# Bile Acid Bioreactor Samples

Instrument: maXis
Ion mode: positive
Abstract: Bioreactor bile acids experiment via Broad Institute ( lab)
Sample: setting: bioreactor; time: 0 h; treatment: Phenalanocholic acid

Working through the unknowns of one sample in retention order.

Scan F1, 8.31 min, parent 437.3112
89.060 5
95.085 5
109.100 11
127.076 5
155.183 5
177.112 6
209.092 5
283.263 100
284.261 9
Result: Small ions: 89.060 C4H9O2+. Candidate ion formulas, none certain: C23H41N4O4+ 0.11.

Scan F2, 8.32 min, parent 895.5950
283.266 1 C18H35O2+
284.270 1
895.597 100 C44H88NaO16+ precursor
Result: [M+Na]+ of C44H88O16; a weak lead is CCCCCCCCCCCCCCCC(=O)OCCOCCOCCOCCOCCOCCOCCOCCOCCOCCOCCOCCOCCOCCO or something close to it. A better scan would help confirm this.
Structure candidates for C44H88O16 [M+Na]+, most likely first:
0.62 CCCCCCCCCCCCCCCC(=O)OCCOCCOCCOCCOCCOCCOCCOCCOCCOCCOCCOCCOCCOCCO
0.38 none of these

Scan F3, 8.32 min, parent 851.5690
283.264 1 C18H35O2+
284.265 1
851.569 100 C42H84NaO15+ precursor
Result: [M+Na]+ of C42H84O15; a weak lead is CCCCCCCCCCCCCCCC(=O)OCCOCCOCCOCCOCCOCCOCCOCCOCCOCCOCCOCCOCCO or something close to it. This ion alone may not settle the call.

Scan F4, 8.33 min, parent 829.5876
133.086 11 C6H13O3+
177.113 5 C8H17O4+
283.262 100 C18H35O2+
284.267 21
285.270 5
Result: [M+H]+ of C42H84O15; a weak lead is CCCCCCCCCCCCCCCC(=O)OCCOCCOCCOCCOCCOCCOCCOCCOCCOCCOCCOCCOCCO or something close to it.
Structure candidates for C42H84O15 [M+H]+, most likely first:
0.64 CCCCCCCCCCCCCCCC(=O)OCCOCCOCCOCCOCCOCCOCCOCCOCCOCCOCCOCCOCCO
0.36 none of these

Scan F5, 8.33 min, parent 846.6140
133.086 9 C6H13O3+
177.111 5 C8H17O4+
283.263 100 C18H35O2+
284.265 20
846.618 9 C42H88NO15+ precursor
Result: [M+NH4]+ of C42H84O15; probably CCCCCCCCCCCCCCCC(=O)OCCOCCOCCOCCOCCOCCOCCOCCOCCOCCOCCOCCOCCO or a near isomer.
Structure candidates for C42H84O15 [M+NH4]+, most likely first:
0.72 CCCCCCCCCCCCCCCC(=O)OCCOCCOCCOCCOCCOCCOCCOCCOCCOCCOCCOCCOCCO
0.28 none of these

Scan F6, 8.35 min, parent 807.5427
283.261 1 C18H35O2+
284.265 1
807.544 100 C40H80NaO14+ precursor
Result: [M+Na]+ of C40H80O14; a weak lead is CCCCCCCCCCCCCCCC(=O)OCCOCCOCCOCCOCCOCCOCCOCCOCCOCCOCCOCCO or something close to it. This ion alone may not settle the call.

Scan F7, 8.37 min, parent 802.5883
133.086 11 C6H13O3+
177.112 6 C8H17O4+
283.263 100 C18H35O2+
284.268 18
327.292 4
802.585 5 C40H84NO14+ precursor
Result: [M+NH4]+ of C40H80O14; probably CCCCCCCCCCCCCCCC(=O)OCCOCCOCCOCCOCCOCCOCCOCCOCCOCCOCCOCCO or a near isomer.
Structure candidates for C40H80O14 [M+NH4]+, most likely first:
0.71 CCCCCCCCCCCCCCCC(=O)OCCOCCOCCOCCOCCOCCOCCOCCOCCOCCOCCOCCO
0.29 none of these

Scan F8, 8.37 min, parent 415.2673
164.161 27
283.264 100 C18H35O2+
284.263 38
287.201 20 C19H27O2+
Result: Best ion formula, uncertain: C22H39O7+.

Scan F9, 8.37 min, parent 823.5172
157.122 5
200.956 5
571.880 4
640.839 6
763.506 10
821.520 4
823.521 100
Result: Composition C40H80KO14+; not identified further. This ion alone may not settle the call.

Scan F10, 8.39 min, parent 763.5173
283.260 1 C18H35O2+
284.266 1
763.517 100 C38H76NaO13+ precursor
Result: [M+Na]+ of C38H76O13; probably CCCCCCCCCCCCCCCC(=O)OCCOCCOCCOCCOCCOCCOCCOCCOCCOCCOCCO or a near isomer.
Structure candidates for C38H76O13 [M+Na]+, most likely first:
0.73 CCCCCCCCCCCCCCCC(=O)OCCOCCOCCOCCOCCOCCOCCOCCOCCOCCOCCO
0.27 none of these

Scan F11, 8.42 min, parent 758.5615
133.085 7 C6H13O3+
177.112 4 C8H17O4+
283.263 100 C18H35O2+
284.266 18
Result: [M+NH4]+ of C38H76O13; probably CCCCCCCCCCCCCCCC(=O)OCCOCCOCCOCCOCCOCCOCCOCCOCCOCCOCCO or a near isomer.
Structure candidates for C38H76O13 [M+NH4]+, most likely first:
0.72 CCCCCCCCCCCCCCCC(=O)OCCOCCOCCOCCOCCOCCOCCOCCOCCOCCOCCO
0.28 none of these

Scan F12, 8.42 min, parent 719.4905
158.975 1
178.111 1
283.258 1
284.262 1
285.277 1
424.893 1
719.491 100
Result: Best ion formula, uncertain: C36H72NaO12+. A better scan would help confirm this.

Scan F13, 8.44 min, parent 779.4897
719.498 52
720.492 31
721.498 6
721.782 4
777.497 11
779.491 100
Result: Composition C38H76KO13+; not identified further. This ion alone may not settle the call.

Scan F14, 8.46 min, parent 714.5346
133.086 6 C6H13O3+
177.112 4 C8H17O4+
283.263 100 C18H35O2+
284.265 20
Result: [M+NH4]+ of C36H72O12; probably CCCCCCCCCCCCCCCC(=O)OCCOCCOCCOCCOCCOCCOCCOCCOCCOCCO or a near isomer. Class: Fatty Acyls.
Structure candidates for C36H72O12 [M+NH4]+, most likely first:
0.74 CCCCCCCCCCCCCCCC(=O)OCCOCCOCCOCCOCCOCCOCCOCCOCCOCCO
0.26 none of these

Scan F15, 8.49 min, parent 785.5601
133.084 9
134.091 5
283.262 100 C18H35O2+
283.312 5
284.268 35
327.296 5
504.244 5
719.486 45 C38H71O12+
720.484 9
751.428 9
Result: [M+H]+ of C40H80O14; a weak lead is CCCCCCCCCCCCCCCC(=O)OCCOCCOCCOCCOCCOCCOCCOCCOCCOCCOCCOCCO or something close to it. A better scan would help confirm this.
Structure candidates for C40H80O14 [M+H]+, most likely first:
0.61 CCCCCCCCCCCCCCCC(=O)OCCOCCOCCOCCOCCOCCOCCOCCOCCOCCOCCOCCO
0.39 none of these

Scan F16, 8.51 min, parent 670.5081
283.263 100 C18H35O2+
284.266 18
Result: [M+NH4]+ of C34H68O11; probably CCCCCCCCCCCCCCCC(=O)OCCOCCOCCOCCOCCOCCOCCOCCOCCO or a near isomer. Class: Fatty Acyls.
Structure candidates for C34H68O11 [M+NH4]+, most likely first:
0.71 CCCCCCCCCCCCCCCC(=O)OCCOCCOCCOCCOCCOCCOCCOCCOCCO
0.29 none of these

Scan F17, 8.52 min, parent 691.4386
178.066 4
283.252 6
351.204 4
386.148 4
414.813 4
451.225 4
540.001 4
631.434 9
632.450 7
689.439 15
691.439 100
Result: Composition C34H68KO11+; not identified further. This ion alone may not settle the call.

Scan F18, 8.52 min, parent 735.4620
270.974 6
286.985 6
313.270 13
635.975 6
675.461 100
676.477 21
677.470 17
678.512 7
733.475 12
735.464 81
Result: Best ion formula, uncertain: C36H72KO12+. This ion alone may not settle the call.

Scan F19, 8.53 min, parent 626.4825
283.263 100 C18H35O2+
284.268 22
623.034 7
Result: [M+NH4]+ of C32H64O10; a weak lead is CCCCCCCCCCCCCCCC(=O)OCCOCCOCCOCCOCCOCCOCCOCCO or something close to it.
Structure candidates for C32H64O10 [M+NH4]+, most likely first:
0.70 CCCCCCCCCCCCCCCC(=O)OCCOCCOCCOCCOCCOCCOCCOCCO
0.30 none of these

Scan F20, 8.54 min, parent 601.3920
131.072 5 C6H11O3+
162.051 4
345.151 7 C14H26NaO8+
363.160 20 C14H28NaO9+
544.412 7
601.388 100 C30H58NaO10+ precursor
Result: [M+Na]+ of C30H58O10; a weak lead is CCCCCCCCCCCCCCCC(=O)OCCOCCOCCOCCOCCOCCOCC(=O)O or something close to it. A better scan would help confirm this.
Structure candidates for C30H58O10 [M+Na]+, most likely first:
0.68 CCCCCCCCCCCCCCCC(=O)OCCOCCOCCOCCOCCOCCOCC(=O)O
0.32 none of these

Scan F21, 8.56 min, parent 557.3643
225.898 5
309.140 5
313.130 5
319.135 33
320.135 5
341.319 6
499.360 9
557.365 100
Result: [M+Na]+ of C28H54O9; probably CCCCCCCCCCCCCCCC(=O)OCCOCCOCCOCCOCCOCC(=O)O or a near isomer.
Structure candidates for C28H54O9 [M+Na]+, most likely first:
0.72 CCCCCCCCCCCCCCCC(=O)OCCOCCOCCOCCOCCOCC(=O)O
0.28 none of these

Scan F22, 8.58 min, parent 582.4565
283.263 100 C18H35O2+
284.264 18
285.267 4
Result: [M+NH4]+ of C30H60O9; probably CCCCCCCCCCCCCCCC(=O)OCCOCCOCCOCCOCCOCCOCCO or a near isomer.
Structure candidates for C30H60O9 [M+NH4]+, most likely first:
0.75 CCCCCCCCCCCCCCCC(=O)OCCOCCOCCOCCOCCOCCOCCO
0.25 none of these

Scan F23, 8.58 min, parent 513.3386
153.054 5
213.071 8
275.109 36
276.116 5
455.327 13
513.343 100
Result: [M+Na]+ of C26H50O8; probably CCCCCCCCCCCCCCCC(=O)OCCOCCOCCOCCOCC(=O)O or a near isomer. A better scan would help confirm this.
Structure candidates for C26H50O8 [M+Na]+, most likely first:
0.72 CCCCCCCCCCCCCCCC(=O)OCCOCCOCCOCCOCC(=O)O
0.28 none of these

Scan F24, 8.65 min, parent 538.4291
81.068 5 C6H9+
252.999 4
262.154 4
283.264 100 C18H35O2+
284.271 19
286.266 5
Result: [M+NH4]+ of C28H56O8; a weak lead is CCCCCCCCCCCCCCCC(=O)OCCOCCOCCOCCOCCOCCO or something close to it.
Structure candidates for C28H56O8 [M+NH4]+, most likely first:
0.56 CCCCCCCCCCCCCCCC(=O)OCCOCCOCCOCCOCCOCCO
0.44 none of these

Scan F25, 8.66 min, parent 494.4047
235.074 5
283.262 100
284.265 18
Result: Composition C26H56NO7+; not identified further. A better scan would help confirm this. Much of the strong signal is not assigned to this ion.
